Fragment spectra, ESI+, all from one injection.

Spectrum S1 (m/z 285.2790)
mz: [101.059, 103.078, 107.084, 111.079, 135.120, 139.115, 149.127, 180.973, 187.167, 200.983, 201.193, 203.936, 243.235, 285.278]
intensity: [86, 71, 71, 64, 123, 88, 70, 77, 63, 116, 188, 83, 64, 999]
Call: Tentative composition C18H37O2+. This spectrum alone may not be enough to confirm it. RT = 96 s

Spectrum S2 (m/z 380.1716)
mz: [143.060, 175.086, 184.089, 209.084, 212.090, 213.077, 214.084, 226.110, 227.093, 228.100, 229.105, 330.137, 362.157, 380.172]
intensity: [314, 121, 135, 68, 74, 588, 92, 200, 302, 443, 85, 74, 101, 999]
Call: Small ions: 143.060 C9H7N2+. Tentative formulas, best first: C20H22N5O3+ (83% of fragment height). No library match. RT = 201 s

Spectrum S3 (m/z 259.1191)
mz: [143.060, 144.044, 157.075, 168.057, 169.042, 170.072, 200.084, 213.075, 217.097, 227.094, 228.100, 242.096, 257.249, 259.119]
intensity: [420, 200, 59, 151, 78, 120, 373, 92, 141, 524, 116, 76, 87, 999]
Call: Tentative composition C13H15N4O2+. (p = 0.60). RT = 229 s.
Fragment ions: 259.119: precursor; 227.094: C12H11N4O+ loss of CH4O; 217.097: C12H13N2O2+ loss of CH2N2; 170.072: C10H8N3+ loss of C3H7NO2; 168.057: C10H6N3+ loss of C3H9NO2; 144.044: C9H6NO+ loss of C4H9N3O; 143.060: C9H7N2+ loss of C4H8N2O2

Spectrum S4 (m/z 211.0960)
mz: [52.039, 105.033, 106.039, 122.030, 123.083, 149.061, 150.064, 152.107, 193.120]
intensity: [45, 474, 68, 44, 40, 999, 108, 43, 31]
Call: Tentative composition C11H15O4+. This spectrum alone may not be enough to confirm it. (p = 0.57). RT = 266 s.
Fragment ions: 149.061: C9H9O2+ loss of C2H6O2; 105.033: C7H5O+ loss of C4H10O3
Structure candidates for C11H14O4 [M+H]+, most likely first: 2-(2-Hydroxyethoxy)ethyl benzoate, O=C(OCCOCCO)c1ccccc1 30%; other 70%

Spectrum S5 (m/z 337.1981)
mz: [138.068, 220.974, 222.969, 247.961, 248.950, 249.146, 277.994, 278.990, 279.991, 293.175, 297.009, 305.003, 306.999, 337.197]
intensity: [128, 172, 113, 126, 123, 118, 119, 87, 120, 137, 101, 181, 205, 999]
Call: Tentative composition C15H25N6O3+. RT = 276 s

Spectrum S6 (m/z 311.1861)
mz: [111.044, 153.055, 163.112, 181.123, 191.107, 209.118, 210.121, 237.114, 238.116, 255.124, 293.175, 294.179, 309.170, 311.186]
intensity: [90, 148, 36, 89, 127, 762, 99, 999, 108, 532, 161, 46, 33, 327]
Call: Tentative composition C17H27O5+. (p = 0.83). RT = 376 s.
Fragment ions: 311.186: precursor; 293.175: C17H25O4+ loss of H2O; 255.124: C13H19O5+ loss of C4H8; 237.114: C13H17O4+ loss of C4H10O; 209.118: C12H17O3+ loss of C5H10O2; 191.107: C12H15O2+ loss of C5H12O3; 181.123: C11H17O2+ loss of C6H10O3; 153.055: C8H9O3+ loss of C9H18O2; 111.044: C6H7O2+

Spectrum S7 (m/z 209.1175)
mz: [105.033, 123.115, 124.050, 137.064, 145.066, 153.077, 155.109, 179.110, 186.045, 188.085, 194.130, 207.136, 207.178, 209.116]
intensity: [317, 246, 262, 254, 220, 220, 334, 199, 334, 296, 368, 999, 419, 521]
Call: Tentative composition C12H17O3+. RT = 379 s

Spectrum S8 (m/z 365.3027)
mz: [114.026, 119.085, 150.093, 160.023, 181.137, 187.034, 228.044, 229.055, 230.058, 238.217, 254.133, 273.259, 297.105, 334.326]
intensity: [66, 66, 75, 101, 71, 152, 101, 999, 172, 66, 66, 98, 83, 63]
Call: Small ions: 150.093 C9H12NO+, 119.085 C9H11+. Formula: undetermined. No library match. RT = 391 s

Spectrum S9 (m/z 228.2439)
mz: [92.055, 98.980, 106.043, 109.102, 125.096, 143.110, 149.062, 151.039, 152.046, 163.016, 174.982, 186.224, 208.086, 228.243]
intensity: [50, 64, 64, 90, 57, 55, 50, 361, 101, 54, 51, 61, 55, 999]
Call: Formula: undetermined. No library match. RT = 402 s

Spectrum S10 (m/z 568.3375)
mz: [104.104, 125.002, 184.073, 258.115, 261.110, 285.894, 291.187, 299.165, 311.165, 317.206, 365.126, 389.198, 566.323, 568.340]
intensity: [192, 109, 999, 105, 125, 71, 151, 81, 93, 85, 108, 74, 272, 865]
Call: Tentative composition C30H51NO7P+. (p = 0.54). RT = 442 s.
Fragment ions: 568.340: precursor; 311.165: C20H23O3+; 261.110: C8H22O7P+; 258.115: C15H16NO3+; 184.073: C5H15NO4P+

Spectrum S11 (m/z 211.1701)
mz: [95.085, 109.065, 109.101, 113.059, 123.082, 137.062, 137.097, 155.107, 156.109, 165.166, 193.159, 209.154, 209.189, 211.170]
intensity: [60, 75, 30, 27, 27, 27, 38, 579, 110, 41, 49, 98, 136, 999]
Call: Ion C13H23O2+, likely [M+H]+ of C13H22O2; structure open. (p = 0.85). RT = 452 s.
Fragment ions: 211.170: precursor; 193.159: C13H21O+ loss of H2O; 155.107: C9H15O2+ loss of C4H8; 137.097: C9H13O+ loss of C4H10O; 123.082: C8H11O+ loss of C5H12O; 113.059: C6H9O2+ loss of C7H14; 109.101: C8H13+ loss of C5H10O2; 109.065: C7H9O+ loss of C6H14O; 95.085: C7H11+ loss of C6H12O2

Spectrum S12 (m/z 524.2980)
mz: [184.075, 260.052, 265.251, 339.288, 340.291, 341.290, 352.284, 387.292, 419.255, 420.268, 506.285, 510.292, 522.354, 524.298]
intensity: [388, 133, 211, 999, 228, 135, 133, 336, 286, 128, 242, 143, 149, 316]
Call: Ion C24H47NO9P+, likely [M+H]+ of C24H46NO9P; structure open. Likely class: Glycerophospholipids. (p = 0.98). RT = 458 s.
Fragment ions: 524.298: precursor; 506.285: C24H45NO8P+ loss of H2O; 419.255: C21H40O6P+ loss of C3H7NO3; 352.284: C21H38NO3+ loss of C3H9O6P; 339.288: C21H39O3+ loss of C3H8NO6P; 260.052: C6H15NO8P+

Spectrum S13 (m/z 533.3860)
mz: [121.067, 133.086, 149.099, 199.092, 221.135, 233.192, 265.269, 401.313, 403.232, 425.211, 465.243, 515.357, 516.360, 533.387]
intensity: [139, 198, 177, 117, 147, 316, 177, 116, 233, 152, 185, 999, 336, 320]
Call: Tentatively CC(C)(C)CC(C)(C)c1ccc(OCCOCCOCCOCCOCCOCCOCCO)cc1 (C28H50O8, [M+NH4]+). The selected precursor is its M+1 isotope peak. (p = 0.69). RT = 460 s

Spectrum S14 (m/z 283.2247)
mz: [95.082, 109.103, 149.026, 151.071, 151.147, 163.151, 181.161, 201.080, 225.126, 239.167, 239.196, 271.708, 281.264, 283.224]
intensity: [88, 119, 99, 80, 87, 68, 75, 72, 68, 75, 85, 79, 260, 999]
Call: Formula: undetermined. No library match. RT = 473 s

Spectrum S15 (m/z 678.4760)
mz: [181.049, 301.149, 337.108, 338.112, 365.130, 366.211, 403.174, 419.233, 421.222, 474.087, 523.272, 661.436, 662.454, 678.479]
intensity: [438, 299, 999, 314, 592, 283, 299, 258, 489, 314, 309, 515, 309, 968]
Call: Tentative composition C35H68NO11+. This scan alone may not settle the call. RT = 479 s

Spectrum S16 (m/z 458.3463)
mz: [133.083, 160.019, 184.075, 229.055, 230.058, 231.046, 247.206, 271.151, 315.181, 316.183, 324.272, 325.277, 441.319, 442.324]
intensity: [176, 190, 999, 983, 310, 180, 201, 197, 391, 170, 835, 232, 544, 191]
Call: Mass differences fit NH3 to 441.319. Formula: undetermined. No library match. RT = 491 s

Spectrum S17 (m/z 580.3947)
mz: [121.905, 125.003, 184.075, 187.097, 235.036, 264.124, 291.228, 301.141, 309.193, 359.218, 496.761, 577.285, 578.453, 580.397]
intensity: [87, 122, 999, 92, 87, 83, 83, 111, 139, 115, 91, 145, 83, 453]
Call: A weak lead: PC 21:0, C29H58NO8P, [M+H]+. (p = 0.58). RT = 496 s.
Fragment ions: 580.397: precursor; 359.218: C15H36O7P+; 301.141: C11H26O7P+; 264.124: C14H18NO4+; 235.036: C8H12O6P+; 187.097: C9H15O4+

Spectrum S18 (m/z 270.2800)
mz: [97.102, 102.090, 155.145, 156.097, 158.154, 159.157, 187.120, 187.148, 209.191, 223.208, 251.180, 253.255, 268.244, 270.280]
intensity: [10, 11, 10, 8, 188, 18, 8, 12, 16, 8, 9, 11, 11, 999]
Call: Ion C17H36NO+, likely [M+H]+ of C17H35NO; structure open. (p = 0.78). RT = 502 s.
Fragment ions: 270.280: precursor; 253.255: C17H33O+ loss of NH3; 158.154: C9H20NO+ loss of C8H16; 102.090: C5H12NO+ loss of C12H24; 97.102: C7H13+ loss of C10H23NO

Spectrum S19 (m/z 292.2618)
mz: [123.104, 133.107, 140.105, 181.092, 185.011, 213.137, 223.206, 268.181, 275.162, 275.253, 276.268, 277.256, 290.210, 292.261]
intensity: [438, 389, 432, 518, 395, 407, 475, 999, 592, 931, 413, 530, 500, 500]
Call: Tentative composition C17H35NNaO+. This ion alone may not settle the call. Much of the strong signal is not assigned to this ion. RT = 503 s

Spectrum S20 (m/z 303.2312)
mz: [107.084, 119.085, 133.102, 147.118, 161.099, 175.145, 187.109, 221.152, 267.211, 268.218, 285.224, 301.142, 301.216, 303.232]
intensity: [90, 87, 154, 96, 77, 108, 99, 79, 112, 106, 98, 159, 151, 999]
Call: Composition C20H31O2+; not identified further. RT = 521 s

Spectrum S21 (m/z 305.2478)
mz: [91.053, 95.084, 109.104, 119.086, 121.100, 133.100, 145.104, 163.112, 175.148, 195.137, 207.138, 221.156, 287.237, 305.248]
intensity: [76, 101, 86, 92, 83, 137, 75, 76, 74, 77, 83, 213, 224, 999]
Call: A weak lead: FA 20:4, C20H32O2, [M+H]+. RT = 549 s

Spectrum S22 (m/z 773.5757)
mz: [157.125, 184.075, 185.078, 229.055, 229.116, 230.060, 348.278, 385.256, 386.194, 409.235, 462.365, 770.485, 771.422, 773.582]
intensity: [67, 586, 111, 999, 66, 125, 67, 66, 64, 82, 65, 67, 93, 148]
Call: Tentative composition C42H82N2O8P+. This scan alone may not settle the call. Much of the strong signal is not assigned to this ion. RT = 562 s

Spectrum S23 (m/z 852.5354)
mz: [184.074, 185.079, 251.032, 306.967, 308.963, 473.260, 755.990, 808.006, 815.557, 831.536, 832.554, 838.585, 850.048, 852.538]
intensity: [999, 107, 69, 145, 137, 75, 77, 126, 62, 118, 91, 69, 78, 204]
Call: A weak lead: PC 38:7;O3, C46H78NO11P, [M+H]+. (p = 0.53). RT = 568 s.
Fragment ions: 852.538: precursor; 308.963: C8H6O11P+; 251.032: C8H12O7P+; 184.074: C5H15NO4P+

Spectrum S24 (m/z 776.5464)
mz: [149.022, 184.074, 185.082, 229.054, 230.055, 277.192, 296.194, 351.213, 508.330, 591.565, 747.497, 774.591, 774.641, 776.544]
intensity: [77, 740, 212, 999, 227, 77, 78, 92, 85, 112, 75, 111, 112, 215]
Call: Tentative composition C41H79NO10P+. RT = 569 s

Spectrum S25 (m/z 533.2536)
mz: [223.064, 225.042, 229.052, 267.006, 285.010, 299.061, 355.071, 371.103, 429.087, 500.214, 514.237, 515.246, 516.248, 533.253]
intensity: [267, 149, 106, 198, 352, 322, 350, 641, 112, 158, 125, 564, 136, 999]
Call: Mass differences fit H2O to 515.246. Formula: undetermined. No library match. RT = 573 s

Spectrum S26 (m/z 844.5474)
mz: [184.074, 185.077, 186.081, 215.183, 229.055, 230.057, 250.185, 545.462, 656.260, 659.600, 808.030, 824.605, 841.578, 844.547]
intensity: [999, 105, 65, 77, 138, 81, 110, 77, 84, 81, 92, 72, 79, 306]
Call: Ion C48H79NO9P+, likely [M+H]+ of C48H78NO9P; structure open. (p = 0.79). RT = 580 s.
Fragment ions: 844.547: precursor; 230.057: C9H13NO4P+; 184.074: C5H15NO4P+

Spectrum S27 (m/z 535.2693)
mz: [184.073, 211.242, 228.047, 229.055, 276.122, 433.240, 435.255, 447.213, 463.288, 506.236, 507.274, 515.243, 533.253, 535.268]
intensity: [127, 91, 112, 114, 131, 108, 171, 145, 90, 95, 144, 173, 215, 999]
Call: Mass differences fit CO to 507.274. Formula: undetermined. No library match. RT = 582 s

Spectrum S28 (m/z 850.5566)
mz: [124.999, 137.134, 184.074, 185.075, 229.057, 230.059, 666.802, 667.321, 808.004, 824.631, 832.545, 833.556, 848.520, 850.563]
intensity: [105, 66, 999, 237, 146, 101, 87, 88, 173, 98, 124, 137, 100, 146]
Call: Likely the lipid PS 41:6 (C47H80NO10P, [M+H]+). (p = 0.77). RT = 584 s.
Fragment ions: 850.563: precursor; 832.545: C47H79NO9P+ loss of H2O; 184.074: C5H15NO4P+; 137.134: C10H17+; 124.999: C2H6O4P+

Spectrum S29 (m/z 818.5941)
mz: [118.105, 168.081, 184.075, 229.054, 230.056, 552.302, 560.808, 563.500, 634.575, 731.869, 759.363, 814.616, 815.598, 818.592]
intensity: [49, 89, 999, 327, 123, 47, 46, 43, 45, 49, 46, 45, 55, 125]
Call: Tentative composition C44H85NO10P+. (p = 0.53). RT = 585 s.
Fragment ions: 818.592: precursor; 168.081: C12H10N+

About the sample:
Sample origin: Tunicata
Instrument: Bruker Maxis qTOF
Preparation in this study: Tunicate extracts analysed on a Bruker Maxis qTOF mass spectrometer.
Material: tunicate extract
Setting: South Africa marine collection
Method: Bruker Maxis qTOF
Title: South African Tunicate Collection
